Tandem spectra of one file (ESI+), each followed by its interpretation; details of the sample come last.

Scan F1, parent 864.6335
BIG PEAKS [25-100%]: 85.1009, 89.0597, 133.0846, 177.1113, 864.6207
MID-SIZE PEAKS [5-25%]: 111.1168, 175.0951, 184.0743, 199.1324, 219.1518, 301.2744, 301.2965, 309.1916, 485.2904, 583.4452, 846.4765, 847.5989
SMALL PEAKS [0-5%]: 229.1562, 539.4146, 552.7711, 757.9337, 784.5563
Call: [M+NH4]+ of C42H86O16; probably CCCCCCCCCCCCOCCOCCOCCOCCOCCOCCOCCOCCOCCOCCOCCOCCOCCOCCOCCO or a near isomer. RT 189 s.
Peak assignments: 864.6207 precursor | 847.5989 C42H87O16+ | 539.4146 C28H59O9+ | 309.1916 C14H29O7+ | 301.2744 C18H37O3+ | 199.1324 C11H19O3+ | 184.0743 C12H10NO+ | 177.1113 C8H17O4+ | 111.1168 C8H15+ | 89.0597 C4H9O2+ | 85.1009 C6H13+
Structure candidates for C42H86O16 [M+NH4]+, most likely first: CCCCCCCCCCCCOCCOCCOCCOCCOCCOCCOCCOCCOCCOCCOCCOCCOCCOCCOCCO 0.72 | something else 0.28

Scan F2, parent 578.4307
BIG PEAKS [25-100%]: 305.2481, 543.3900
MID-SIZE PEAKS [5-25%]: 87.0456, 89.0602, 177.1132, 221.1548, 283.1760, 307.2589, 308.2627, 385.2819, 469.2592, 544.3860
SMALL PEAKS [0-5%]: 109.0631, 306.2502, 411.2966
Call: Best ion formula, uncertain: C28H61NNaO9+. Another ion of the same compound would help confirm this. RT 181 s.
Peak assignments: 411.2966 C20H43O8+ | 305.2481 C20H33O2+ | 283.1760 C12H27O7+ | 221.1548 C14H21O2+ | 89.0602 C4H9O2+

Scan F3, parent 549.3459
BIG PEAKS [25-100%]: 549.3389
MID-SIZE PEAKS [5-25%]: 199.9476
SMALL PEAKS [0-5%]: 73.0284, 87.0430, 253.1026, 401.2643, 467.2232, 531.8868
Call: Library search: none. Formula: undetermined. Low-mass fragments fit 87.0430 C4H7O2+, 73.0284 C3H5O2+. RT 186 s.

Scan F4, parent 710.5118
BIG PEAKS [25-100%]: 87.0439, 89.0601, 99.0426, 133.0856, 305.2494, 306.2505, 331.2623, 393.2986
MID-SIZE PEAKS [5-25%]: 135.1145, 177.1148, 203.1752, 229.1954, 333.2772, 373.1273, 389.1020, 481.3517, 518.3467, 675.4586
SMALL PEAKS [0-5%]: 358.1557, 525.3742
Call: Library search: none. Formula: undetermined. Low-mass fragments fit 89.0601 C4H9O2+, 87.0439 C4H7O2+. Often a marker: 89.0601 (polyethylene glycol unit); isomers are possible. RT 177 s.

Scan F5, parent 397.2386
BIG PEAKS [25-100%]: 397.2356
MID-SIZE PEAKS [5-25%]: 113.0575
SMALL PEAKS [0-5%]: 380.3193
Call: Best ion formula, uncertain: C20H38KO5+. Another ion of the same compound would help confirm this. RT 174 s.

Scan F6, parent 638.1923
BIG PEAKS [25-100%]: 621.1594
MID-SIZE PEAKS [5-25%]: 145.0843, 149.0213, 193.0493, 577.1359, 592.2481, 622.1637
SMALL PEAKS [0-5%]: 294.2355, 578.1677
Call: Likely formula C32H28O13 ([M+NH4]+, ion C32H32NO13+). RT 160 s.
Peak assignments: 621.1594 C32H29O13+ | 577.1359 C30H25O12+ | 193.0493 C10H9O4+
Structure candidates for C32H28O13 [M+NH4]+, most likely first: O=C1OCCOCCOC(=O)c2ccc(cc2)C(=O)OCCOC(=O)c2ccc(cc2)C(=O)OCCOC(=O)c2ccc1cc2 0.49 | something else 0.51

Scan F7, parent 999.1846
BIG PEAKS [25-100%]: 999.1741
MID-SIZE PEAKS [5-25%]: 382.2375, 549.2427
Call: Best ion formula, uncertain: C50H40KO20+. Another ion of the same compound would help confirm this. RT 176 s.

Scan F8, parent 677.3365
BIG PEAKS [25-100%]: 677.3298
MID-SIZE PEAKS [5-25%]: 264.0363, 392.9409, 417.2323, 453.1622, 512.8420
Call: Best ion formula, uncertain: C34H54KO11+. Another ion of the same compound would help confirm this. RT 163 s.

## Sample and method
MS platform: 6560 Q-TOF LC/MS
Preparation in this study: Lipid extraction of zebrafish liver; LC-MS/MS on an Agilent 6560 ion mobility Q-TOF, MS2 acquisition of pooled QC samples.
Study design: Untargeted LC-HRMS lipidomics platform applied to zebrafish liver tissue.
Sample metadata: run type: pooled QC
Study: Lipidomics of zebrafish liver tissues
Tags: lipidomics
